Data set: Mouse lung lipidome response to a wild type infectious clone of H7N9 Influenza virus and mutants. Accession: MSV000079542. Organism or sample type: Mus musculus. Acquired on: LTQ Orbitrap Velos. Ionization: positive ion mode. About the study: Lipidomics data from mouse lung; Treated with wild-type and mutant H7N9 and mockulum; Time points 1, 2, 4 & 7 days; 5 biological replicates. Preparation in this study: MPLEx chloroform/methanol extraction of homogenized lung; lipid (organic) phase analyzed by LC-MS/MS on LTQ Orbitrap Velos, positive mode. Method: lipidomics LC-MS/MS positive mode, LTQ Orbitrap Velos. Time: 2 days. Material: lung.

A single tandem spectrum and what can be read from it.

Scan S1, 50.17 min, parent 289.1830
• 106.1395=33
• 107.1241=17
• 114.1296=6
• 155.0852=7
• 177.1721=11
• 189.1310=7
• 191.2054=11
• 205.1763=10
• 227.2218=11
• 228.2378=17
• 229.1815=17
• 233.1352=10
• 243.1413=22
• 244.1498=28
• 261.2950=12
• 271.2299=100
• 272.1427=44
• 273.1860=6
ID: Losses from the precursor: C2H6O to 243.1413, H3PO4 to 191.2054.
